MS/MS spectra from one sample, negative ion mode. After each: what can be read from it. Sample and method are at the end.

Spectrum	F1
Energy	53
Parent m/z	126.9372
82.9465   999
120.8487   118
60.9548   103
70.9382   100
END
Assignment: Likely inorganic or metal-containing ion. (p = 0.65). Eluted at 3.8 min.

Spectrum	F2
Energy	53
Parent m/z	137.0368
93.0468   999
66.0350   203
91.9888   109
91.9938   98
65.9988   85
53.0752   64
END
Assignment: Neutral losses: CO2 to 93.0468. Low-mass fragments fit 66.0350 C4H4N-. No confident formula. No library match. Eluted at 4.4 min.

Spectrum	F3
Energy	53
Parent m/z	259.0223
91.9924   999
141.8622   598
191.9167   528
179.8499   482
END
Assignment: Likely inorganic or metal-containing ion. (p = 0.65). Eluted at 4.8 min.

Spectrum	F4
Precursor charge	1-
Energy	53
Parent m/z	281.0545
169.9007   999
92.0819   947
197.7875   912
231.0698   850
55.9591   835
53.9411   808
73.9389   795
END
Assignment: Likely inorganic or metal-containing ion. (p = 0.65). Eluted at 4.8 min.

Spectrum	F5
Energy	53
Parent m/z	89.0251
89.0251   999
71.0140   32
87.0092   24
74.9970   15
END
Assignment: Likely formula C3H6O3 ([M-H]-, ion C3H5O3-). Eluted at 4.9 min.

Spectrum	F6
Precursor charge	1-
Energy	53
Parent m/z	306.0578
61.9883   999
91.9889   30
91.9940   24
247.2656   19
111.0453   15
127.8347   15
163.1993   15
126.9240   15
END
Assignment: Formula candidates: C9H12N3O9- 0.83. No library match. Eluted at 4.9 min.

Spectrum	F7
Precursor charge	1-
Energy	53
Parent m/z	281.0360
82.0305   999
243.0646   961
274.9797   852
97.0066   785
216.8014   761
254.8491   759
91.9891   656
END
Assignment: Ion formula probably C9H12ClN2O6-. What was isolated is the M+2 isotope of that ion. Eluted at 5.0 min.

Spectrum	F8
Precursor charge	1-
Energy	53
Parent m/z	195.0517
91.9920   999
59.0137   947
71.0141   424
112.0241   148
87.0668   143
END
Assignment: Low-mass fragments fit 71.0141 C3H3O2-, 59.0137 C2H3O2-. No confident formula. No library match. Eluted at 5.1 min.

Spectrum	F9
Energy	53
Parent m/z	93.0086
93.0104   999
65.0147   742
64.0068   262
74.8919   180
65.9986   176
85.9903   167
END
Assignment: Neutral losses: HCN to 65.9986, CO to 65.0147. No confident formula. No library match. Eluted at 5.2 min.

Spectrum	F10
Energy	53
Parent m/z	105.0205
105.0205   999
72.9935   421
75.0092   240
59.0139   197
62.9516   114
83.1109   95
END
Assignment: Neutral losses: CH2O to 75.0092, CH4O to 72.9935. Low-mass fragments fit 75.0092 C2H3O3-, 72.9935 C2HO3-, 59.0139 C2H3O2-. No confident formula. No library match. Eluted at 5.3 min.

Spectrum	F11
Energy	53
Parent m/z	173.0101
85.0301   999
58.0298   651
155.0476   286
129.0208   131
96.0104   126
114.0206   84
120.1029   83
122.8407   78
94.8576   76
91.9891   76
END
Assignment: Likely formula C6H6O6 ([M-H]-, ion C6H5O6-). Eluted at 5.4 min.

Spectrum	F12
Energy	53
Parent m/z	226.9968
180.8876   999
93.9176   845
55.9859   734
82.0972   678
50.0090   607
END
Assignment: Likely inorganic or metal-containing ion. (p = 0.65). Eluted at 5.5 min.

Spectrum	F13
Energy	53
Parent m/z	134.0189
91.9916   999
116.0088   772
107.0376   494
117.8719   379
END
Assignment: Ion formula probably C5HN4O-. What was isolated is the M+1 isotope of that ion. The spectrum may be mixed. Eluted at 5.8 min.

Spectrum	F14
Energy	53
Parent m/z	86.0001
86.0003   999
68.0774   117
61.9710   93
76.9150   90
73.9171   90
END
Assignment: Likely inorganic or metal-containing ion. (p = 0.65). Eluted at 5.9 min.

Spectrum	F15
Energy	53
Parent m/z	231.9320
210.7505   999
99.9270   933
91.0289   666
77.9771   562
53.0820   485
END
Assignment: Likely inorganic or metal-containing ion. (p = 0.65). Eluted at 6.0 min.

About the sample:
Sample origin: Mus musculus
MS platform: Thermo Q Exactive Orbitrap
Preparation in this study: Duodenal content extracted with acetone/acetonitrile/methanol with amino acid internal standards; HILIC (ZIC-HILIC) LC-MS/MS on Q Exactive Orbitrap, polarity switching, data-dependent MS2; QC-based normalization.
Dose: 3 µg per mouse
Time: 4 h after injection
Treatment: intracerebroventricular leptin
Material: duodenum intestinal content
This injection: sample source: Intestinal content
Study: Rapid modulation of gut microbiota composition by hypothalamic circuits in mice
